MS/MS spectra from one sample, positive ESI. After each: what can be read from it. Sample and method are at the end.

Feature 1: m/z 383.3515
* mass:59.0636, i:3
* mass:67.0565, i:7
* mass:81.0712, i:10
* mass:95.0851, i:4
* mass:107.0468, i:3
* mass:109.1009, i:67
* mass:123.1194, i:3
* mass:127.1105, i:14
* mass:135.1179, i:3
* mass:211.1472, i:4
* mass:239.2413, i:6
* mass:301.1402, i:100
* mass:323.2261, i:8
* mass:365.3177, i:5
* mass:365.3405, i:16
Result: Best ion formula, uncertain: C24H47O3+. Another ion of the same compound would help confirm this. RT = 214 s

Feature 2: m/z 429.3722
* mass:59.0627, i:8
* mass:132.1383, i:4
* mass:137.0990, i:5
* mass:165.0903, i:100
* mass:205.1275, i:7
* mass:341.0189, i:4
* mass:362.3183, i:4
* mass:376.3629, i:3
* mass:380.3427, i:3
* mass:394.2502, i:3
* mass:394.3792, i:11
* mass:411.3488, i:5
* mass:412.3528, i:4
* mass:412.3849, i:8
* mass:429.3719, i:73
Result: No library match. Candidate ion formulas, none certain: C29H49O2+ (35% of fragment height). RT = 215 s

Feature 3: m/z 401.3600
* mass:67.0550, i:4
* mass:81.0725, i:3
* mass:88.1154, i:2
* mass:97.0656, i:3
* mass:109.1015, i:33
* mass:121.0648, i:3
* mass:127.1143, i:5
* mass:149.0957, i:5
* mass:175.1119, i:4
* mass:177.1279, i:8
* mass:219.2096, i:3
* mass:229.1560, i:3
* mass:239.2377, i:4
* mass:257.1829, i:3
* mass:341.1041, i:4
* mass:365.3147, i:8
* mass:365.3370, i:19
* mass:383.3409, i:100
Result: Best ion formula, uncertain: C24H49O4+. A better scan would help confirm this. RT = 217 s

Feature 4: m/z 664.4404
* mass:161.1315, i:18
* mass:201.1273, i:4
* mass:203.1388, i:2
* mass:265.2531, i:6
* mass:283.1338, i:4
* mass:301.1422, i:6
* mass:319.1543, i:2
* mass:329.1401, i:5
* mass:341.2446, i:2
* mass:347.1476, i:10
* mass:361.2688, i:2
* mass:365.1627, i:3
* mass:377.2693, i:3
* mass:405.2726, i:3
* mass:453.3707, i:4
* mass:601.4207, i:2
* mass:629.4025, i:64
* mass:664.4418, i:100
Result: Best ion formula, uncertain: C37H62NO9+. RT = 219 s.
Peak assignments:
m/z 664.4418 C37H62NO9+ precursor
m/z 629.4025 C37H57O8+ loss of H2O + NH3
m/z 453.3707 C31H49O2+
m/z 377.2693 C23H37O4+
m/z 347.1476 C19H23O6+
m/z 301.1422 C18H21O4+
m/z 283.1338 C18H19O3+
m/z 265.2531 C18H33O+
m/z 201.1273 C14H17O+
m/z 161.1315 C12H17+

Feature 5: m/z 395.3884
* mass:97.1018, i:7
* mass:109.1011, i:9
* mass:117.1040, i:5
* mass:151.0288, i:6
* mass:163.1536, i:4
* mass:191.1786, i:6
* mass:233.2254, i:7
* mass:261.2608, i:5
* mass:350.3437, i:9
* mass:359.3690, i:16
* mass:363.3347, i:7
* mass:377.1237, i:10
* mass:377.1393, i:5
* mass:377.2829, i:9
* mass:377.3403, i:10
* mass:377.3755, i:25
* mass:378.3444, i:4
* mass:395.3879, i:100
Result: Best ion formula, uncertain: C26H51O2+. RT = 222 s

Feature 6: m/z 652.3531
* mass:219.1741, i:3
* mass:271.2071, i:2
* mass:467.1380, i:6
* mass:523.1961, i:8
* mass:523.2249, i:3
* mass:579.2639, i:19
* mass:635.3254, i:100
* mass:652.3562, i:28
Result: Best ion formula, uncertain: C34H56NO7P2+. RT = 223 s.
Peak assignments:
m/z 652.3562 C34H56NO7P2+ precursor
m/z 635.3254 C34H53O7P2+ loss of NH3
m/z 579.2639 C30H45O7P2+ loss of C4H11N
m/z 467.1380 C22H29O7P2+ loss of C12H27N

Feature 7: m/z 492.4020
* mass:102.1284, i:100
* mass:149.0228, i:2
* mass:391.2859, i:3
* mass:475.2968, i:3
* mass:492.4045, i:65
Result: Best ion formula, uncertain: C30H54NO4+. RT = 228 s

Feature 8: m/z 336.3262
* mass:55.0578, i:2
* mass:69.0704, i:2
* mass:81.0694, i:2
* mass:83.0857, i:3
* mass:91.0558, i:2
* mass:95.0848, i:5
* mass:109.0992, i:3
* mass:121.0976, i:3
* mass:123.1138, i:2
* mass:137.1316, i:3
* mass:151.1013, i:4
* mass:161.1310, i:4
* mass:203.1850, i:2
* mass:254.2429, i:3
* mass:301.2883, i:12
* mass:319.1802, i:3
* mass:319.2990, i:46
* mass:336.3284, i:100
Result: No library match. Candidate ion formulas, none certain: C22H42NO+ (47% of fragment height). If right, neutral C22H41NO, [M+H]+. Assuming C22H42NO+: main product ions: 319.2990 C22H39O+, 301.2883 C22H37+, 137.1316 C10H17+, 95.0848 C7H11+, 83.0857 C6H11+, 81.0694 C6H9+, 69.0704 C5H9+. Losses from the precursor: NH3 to 319.2990, H2O + NH3 to 301.2883. RT = 230 s

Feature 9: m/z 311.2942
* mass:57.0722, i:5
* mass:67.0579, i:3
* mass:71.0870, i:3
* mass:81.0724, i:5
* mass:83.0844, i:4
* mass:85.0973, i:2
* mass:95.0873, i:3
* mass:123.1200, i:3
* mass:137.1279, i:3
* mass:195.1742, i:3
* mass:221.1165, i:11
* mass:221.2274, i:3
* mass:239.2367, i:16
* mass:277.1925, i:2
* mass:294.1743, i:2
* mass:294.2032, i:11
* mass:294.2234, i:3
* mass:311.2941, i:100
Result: Composition C20H39O2+; not identified further. A better scan would help confirm this. RT = 232 s

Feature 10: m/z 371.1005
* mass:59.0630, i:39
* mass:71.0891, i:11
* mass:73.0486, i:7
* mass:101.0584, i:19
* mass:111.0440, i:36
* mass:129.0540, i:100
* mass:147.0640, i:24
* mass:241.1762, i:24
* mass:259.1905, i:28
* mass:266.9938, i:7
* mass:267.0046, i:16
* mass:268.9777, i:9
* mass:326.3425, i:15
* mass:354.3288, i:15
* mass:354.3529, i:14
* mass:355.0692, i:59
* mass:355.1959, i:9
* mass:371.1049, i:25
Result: Likely siloxane background ion. RT = 233 s

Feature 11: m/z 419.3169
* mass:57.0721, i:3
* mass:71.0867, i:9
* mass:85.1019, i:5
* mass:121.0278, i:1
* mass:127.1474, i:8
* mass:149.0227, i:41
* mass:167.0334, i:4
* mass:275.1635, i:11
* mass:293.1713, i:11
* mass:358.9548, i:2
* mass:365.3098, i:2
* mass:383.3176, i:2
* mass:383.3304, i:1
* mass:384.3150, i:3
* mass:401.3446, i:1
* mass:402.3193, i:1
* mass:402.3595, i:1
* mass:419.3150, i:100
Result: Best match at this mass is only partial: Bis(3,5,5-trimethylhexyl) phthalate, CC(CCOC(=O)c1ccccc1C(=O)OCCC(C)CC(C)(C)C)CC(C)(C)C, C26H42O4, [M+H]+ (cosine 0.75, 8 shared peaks). Candidate ion formulas, none certain: C26H43O4+ (46% of fragment height). By mass alone: 127.1474 C9H19+, 85.1019 C6H13+. RT = 235 s

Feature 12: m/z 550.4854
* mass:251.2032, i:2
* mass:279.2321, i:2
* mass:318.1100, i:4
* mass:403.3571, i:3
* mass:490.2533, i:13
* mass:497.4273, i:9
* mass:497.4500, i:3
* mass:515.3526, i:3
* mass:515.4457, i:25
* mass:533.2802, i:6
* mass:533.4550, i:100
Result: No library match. Candidate ion formulas, none certain: C34H64NO4+ (42% of fragment height). RT = 237 s

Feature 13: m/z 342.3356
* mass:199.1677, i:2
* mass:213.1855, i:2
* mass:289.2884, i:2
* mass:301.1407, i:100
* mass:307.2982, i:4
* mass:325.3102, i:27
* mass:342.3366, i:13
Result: Best ion formula, uncertain: C21H44NO2+. The call may need more than this one scan. Some main peaks are unassigned, so the spectrum may be mixed. RT = 240 s

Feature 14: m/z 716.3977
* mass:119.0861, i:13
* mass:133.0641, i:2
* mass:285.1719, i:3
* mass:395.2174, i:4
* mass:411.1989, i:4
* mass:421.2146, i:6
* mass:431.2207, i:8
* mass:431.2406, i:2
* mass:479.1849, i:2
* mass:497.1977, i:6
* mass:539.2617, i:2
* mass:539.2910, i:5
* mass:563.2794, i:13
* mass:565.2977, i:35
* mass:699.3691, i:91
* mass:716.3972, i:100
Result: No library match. Formula: undetermined. Losses from the precursor: NH3 to 699.3691. By mass alone: 119.0861 C9H11+. RT = 246 s

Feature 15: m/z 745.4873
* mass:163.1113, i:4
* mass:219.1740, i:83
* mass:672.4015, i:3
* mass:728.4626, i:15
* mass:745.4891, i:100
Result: Tentatively CC(C)(C)c1cc(Cn2c(=O)n(Cc3cc(C(C)(C)C)c(O)c(C(C)(C)C)c3)c(=O)n(Cc3cc(C(C)(C)C)c(O)c(C(C)(C)C)c3)c2=O)ccc1O (C44H61N3O6, [M+NH4]+). Likely class: Benzene and substituted derivatives. RT = 252 s.
Peak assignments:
m/z 745.4891 C44H65N4O6+ precursor
m/z 728.4626 C44H62N3O6+ loss of NH3
m/z 219.1740 C15H23O+
m/z 163.1113 C11H15O+
Candidates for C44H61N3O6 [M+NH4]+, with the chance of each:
CC(C)(C)c1cc(Cn2c(=O)n(Cc3cc(C(C)(C)C)c(O)c(C(C)(C)C)c3)c(=O)n(Cc3cc(C(C)(C)C)c(O)c(C(C)(C)C)c3)c2=O)ccc1O 0.67
something else 0.33

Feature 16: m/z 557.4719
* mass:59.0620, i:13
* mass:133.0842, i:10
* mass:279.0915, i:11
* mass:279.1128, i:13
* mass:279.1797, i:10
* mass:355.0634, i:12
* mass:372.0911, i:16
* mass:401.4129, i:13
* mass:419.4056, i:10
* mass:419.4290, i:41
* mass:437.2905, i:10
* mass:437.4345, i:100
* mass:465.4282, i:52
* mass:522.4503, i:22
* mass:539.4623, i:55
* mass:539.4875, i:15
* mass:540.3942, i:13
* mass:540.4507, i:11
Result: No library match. Formula: undetermined. Losses from the precursor: H2O to 539.4623. RT = 254 s

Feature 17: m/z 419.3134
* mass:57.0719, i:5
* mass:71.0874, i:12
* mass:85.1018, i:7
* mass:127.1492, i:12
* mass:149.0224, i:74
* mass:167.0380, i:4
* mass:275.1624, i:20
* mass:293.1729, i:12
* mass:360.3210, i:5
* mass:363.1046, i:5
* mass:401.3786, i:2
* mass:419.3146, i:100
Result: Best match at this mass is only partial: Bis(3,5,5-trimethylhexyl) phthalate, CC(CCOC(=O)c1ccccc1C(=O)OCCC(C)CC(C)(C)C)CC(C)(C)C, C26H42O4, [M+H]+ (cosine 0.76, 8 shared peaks). Candidate ion formulas, none certain: C26H43O4+ (43% of fragment height). By mass alone: 85.1018 C6H13+. RT = 269 s

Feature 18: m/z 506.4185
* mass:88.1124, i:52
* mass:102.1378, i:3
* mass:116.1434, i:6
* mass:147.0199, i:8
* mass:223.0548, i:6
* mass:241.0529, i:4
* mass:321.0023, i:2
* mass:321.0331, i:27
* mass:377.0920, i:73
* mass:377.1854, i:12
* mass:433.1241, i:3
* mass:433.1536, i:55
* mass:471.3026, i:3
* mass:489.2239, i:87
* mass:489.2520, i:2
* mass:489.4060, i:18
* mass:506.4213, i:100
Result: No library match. Formula: undetermined. By mass alone: 116.1434 C7H18N+, 88.1124 C5H14N+. RT = 272 s

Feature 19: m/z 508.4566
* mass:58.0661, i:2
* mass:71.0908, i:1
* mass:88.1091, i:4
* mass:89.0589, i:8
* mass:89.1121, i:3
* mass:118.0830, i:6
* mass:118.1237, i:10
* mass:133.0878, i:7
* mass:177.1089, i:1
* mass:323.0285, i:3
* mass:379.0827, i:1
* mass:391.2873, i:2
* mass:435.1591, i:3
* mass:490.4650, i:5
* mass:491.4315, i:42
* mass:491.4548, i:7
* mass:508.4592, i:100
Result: Ion C28H62NO6+, likely [M+NH4]+ of C28H58O6; structure open. A better scan would help confirm this. RT = 272 s.
Peak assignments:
m/z 508.4592 C28H62NO6+ precursor
m/z 491.4315 C28H59O6+ loss of NH3
Candidates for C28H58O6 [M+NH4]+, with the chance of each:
2-[2-[2-[2-(2-octadecoxyethoxy)ethoxy]ethoxy]ethoxy]ethanol, CCCCCCCCCCCCCCCCCCOCCOCCOCCOCCOCCO 0.44
something else 0.56

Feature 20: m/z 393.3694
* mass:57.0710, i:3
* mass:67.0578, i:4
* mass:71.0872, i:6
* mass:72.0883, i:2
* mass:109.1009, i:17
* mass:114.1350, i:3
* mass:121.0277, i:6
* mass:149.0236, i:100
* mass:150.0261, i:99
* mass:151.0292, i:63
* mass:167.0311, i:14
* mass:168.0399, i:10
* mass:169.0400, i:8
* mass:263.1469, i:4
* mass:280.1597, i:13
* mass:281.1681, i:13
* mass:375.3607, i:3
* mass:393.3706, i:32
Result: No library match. Formula: undetermined. By mass alone: 168.0399 C6H6N3O3+, 109.1009 C8H13+. RT = 273 s

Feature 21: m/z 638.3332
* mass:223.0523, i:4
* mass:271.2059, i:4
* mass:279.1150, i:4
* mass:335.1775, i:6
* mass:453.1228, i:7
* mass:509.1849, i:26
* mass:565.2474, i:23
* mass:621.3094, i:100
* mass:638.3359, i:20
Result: Best ion formula, uncertain: C33H54NO7P2+. RT = 275 s.
Peak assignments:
m/z 638.3359 C33H54NO7P2+ precursor
m/z 621.3094 C33H51O7P2+ loss of NH3
m/z 565.2474 C29H43O7P2+ loss of C4H11N
m/z 509.1849 C25H35O7P2+ loss of C8H19N
m/z 453.1228 C21H27O7P2+ loss of C12H27N
Candidates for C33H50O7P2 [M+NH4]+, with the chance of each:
CC(C)(C)c1ccc(OP2OCC3(CO2)COP(=O)(Oc2ccc(C(C)(C)C)cc2C(C)(C)C)OC3)c(C(C)(C)C)c1 0.39
something else 0.61

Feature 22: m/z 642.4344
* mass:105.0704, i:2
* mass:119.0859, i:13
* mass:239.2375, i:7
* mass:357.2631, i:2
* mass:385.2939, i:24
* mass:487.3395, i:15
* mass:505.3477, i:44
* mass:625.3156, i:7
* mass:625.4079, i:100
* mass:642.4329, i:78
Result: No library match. Candidate ion formulas, none certain: C33H60N3O9+ (91% of fragment height). Losses from the precursor: NH3 to 625.4079. By mass alone: 119.0859 C9H11+. RT = 275 s

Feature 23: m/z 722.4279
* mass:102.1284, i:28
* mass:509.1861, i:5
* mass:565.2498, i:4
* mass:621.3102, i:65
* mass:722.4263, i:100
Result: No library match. Candidate ion formulas, none certain: C35H64NO14+ (96% of fragment height). By mass alone: 102.1284 C6H16N+. RT = 278 s

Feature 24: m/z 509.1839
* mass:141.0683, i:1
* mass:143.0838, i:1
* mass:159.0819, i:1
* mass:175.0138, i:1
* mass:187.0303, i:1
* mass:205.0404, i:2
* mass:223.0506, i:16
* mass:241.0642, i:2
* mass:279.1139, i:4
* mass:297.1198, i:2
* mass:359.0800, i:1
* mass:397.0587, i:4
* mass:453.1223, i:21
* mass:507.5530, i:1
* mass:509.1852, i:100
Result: Likely metal adduct ion. RT = 281 s

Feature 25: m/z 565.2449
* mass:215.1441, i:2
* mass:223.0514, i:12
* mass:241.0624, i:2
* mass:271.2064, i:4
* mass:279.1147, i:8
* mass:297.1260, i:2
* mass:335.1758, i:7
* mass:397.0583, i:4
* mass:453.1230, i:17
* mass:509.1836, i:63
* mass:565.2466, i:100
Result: Best ion formula, uncertain: C29H43O7P2+. RT = 281 s.
Peak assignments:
m/z 565.2466 C29H43O7P2+ precursor
m/z 509.1836 C25H35O7P2+ loss of C4H8
m/z 453.1230 C21H27O7P2+ loss of C8H16
m/z 397.0583 C17H19O7P2+ loss of C12H24
m/z 279.1147 C15H20O3P+
m/z 271.2064 C19H27O+
m/z 223.0514 C11H12O3P+

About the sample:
Study design: Plasma from bariatric weight loss clinic patients with different glycemic status (normoglycemic, pre-diabetic, diabetic) and with or without neuropathy was profiled by untargeted metabolomics. The design allows comparing glycemic groups and neuropathy status.
Method: reversed-phase LC-MS positive mode QTOF
Run type: pooled QC
Data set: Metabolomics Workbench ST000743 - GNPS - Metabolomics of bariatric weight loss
